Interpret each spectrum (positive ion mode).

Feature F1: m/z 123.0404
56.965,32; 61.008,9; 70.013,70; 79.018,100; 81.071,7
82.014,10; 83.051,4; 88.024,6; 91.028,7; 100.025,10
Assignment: Reads as magnesium adduct ion (MgC4H7N2O+). Observed at 824 s.

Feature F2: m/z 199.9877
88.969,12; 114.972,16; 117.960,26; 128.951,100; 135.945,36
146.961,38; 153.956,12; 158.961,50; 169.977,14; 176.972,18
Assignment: Likely inorganic or metal-containing ion. Observed at 822 s.

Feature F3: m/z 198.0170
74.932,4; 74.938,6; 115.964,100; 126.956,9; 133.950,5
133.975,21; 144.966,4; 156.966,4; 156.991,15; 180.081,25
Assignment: Likely inorganic or metal-containing ion. Observed at 820 s.

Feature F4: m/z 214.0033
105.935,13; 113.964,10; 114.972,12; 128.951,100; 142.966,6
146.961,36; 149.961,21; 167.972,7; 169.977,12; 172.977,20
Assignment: Likely inorganic or metal-containing ion. Observed at 828 s.

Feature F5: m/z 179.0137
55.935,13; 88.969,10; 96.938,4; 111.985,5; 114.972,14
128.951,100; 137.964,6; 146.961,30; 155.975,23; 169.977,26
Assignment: Likely inorganic or metal-containing ion. Observed at 819 s.

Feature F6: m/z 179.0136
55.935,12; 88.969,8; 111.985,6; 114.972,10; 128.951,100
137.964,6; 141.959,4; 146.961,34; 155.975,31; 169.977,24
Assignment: Likely inorganic or metal-containing ion. Observed at 830 s.

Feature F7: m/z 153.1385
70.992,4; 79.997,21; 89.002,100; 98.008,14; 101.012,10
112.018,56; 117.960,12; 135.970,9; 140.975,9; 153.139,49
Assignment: Composition C9H17N2+; not identified further. Another ion of the same compound would help confirm this. Much of the strong signal is not assigned to this ion. Observed at 820 s.

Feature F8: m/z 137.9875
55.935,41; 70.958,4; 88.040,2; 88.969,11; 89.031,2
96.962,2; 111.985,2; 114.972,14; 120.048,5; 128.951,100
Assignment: Likely inorganic or metal-containing ion. Observed at 830 s.

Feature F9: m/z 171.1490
72.045,30 C3H6NO+; 83.086,8 C6H11+; 88.953,4; 89.071,52 C3H9N2O+; 109.979,4
117.980,4; 118.984,8; 130.023,11; 139.988,8; 171.149,100 C9H19N2O+ precursor
Assignment: [M+H]+ of C9H18N2O; best candidate, uncertain: 3-Cyclohexyl-1,1-dimethylurea, CN(C)C(=O)NC1CCCCC1. This scan alone may not settle the call. Observed at 827 s.
Possible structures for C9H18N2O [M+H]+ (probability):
- 3-Cyclohexyl-1,1-dimethylurea, CN(C)C(=O)NC1CCCCC1: 67%
- something else: 33%

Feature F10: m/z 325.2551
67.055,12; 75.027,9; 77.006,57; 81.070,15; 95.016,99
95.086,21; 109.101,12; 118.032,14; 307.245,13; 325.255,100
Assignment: Neutral losses: H2O to 307.245. By mass alone: 109.101 C8H13+, 95.086 C7H11+, 81.070 C6H9+, 67.055 C5H7+. Observed at 818 s.

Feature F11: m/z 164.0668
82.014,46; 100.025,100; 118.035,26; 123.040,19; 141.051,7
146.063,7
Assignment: Reads as magnesium adduct ion (MgC6H10N3O+). Observed at 825 s.

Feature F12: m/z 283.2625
69.071,13 C5H9+; 81.071,14 C6H9+; 83.086,11 C6H11+; 95.086,25 C7H11+; 109.101,17 C8H13+
231.900,17; 236.879,9; 241.884,11; 259.894,13; 283.263,100 C18H35O2+ precursor
Assignment: Likely formula C18H34O2 ([M+H]+, ion C18H35O2+). Observed at 822 s.

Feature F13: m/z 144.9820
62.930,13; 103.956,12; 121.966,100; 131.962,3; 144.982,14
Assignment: Likely inorganic or metal-containing ion. Observed at 823 s.

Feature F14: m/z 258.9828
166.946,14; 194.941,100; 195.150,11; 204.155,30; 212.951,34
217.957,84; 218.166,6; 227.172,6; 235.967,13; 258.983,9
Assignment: Likely inorganic or metal-containing ion. Observed at 818 s.

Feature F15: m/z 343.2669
67.055,21 C5H7+; 69.070,24 C5H9+; 77.006,56 C2H5OS+; 81.070,36 C6H9+; 95.016,68 C2H7O2S+
95.086,35 C7H11+; 96.089,19; 109.101,20 C8H13+; 308.247,19; 326.259,100
Assignment: Best ion formula, uncertain: C20H39O2S+. This scan alone may not settle the call. Observed at 826 s.
Possible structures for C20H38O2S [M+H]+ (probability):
- CCCCCC=CCC=CCCCCCCCCS(=O)CCO (in silico): 11%
- something else: 89%

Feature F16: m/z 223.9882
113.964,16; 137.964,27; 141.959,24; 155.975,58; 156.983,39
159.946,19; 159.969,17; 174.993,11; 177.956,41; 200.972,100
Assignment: Likely inorganic or metal-containing ion. Observed at 825 s.

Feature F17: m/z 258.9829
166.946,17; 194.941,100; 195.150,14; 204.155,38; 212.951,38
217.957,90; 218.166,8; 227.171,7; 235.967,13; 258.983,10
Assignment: Likely inorganic or metal-containing ion. Observed at 829 s.

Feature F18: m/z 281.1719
67.055,6 C5H7+; 81.070,10 C6H9+; 95.086,10 C7H11+; 99.044,7 C5H7O2+; 109.101,9 C8H13+
173.074,7; 208.149,12; 217.154,11; 217.198,8; 281.172,100 C14H26NaO4+ precursor
Assignment: Best ion formula, uncertain: C14H26NaO4+. The call may need more than this one scan. Observed at 825 s.

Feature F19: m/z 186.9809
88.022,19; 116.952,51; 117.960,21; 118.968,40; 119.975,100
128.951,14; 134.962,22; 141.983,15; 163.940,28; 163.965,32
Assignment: Likely inorganic or metal-containing ion. Observed at 827 s.

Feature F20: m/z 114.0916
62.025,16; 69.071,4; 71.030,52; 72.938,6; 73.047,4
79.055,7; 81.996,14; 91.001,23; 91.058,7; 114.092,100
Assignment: Best ion formula, uncertain: C6H12NO+. Much of the strong signal is not assigned to this ion. Observed at 831 s.

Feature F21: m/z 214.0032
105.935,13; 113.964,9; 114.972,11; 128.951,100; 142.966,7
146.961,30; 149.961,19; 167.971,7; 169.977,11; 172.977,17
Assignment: Likely inorganic or metal-containing ion. Observed at 818 s.

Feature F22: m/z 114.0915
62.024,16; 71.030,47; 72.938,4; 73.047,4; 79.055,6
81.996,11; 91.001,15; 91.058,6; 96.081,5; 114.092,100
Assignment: Best ion formula, uncertain: C6H12NO+. Observed at 819 s.

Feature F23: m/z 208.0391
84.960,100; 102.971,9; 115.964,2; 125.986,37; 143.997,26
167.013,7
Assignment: Reads as calcium adduct ion (CaC7H10N3O2+). Observed at 823 s.

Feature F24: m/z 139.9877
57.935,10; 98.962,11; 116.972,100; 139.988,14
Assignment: Likely inorganic or metal-containing ion. Observed at 819 s.

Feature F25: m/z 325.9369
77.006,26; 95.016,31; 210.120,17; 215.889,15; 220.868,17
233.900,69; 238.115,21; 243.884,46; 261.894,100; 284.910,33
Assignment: Likely inorganic or metal-containing ion. Observed at 827 s.

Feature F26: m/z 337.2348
55.055,12 C4H7+; 67.055,28 C5H7+; 69.070,15 C5H9+; 81.070,25 C6H9+; 95.086,33 C7H11+
97.102,13 C7H13+; 109.102,13 C8H13+; 125.021,12 C4H6NaO3+; 319.225,13 C18H32NaO3+; 337.237,100 C18H34NaO4+ precursor
Assignment: Best ion formula, uncertain: C18H34NaO4+. Observed at 824 s.

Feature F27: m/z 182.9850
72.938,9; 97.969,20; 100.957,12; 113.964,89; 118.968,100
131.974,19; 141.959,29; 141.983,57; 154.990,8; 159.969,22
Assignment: Reads as iron adduct ion (FeC5H7N2O2+). Observed at 824 s.

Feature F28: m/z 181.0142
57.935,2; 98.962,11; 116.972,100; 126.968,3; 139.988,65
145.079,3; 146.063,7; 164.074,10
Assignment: Likely inorganic or metal-containing ion. Observed at 825 s.

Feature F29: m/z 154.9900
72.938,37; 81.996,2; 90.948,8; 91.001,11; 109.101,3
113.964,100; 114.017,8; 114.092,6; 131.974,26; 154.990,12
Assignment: Likely inorganic or metal-containing ion. Observed at 831 s.

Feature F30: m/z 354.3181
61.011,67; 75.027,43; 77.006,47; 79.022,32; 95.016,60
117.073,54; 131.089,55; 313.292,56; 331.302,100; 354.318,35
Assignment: No confident match or formula. Observed at 821 s.

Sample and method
Mass spectrometer: Q Exactive
Run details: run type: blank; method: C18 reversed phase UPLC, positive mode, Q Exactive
Data set: Massive Cotton pos gutcontent faeces
Accession: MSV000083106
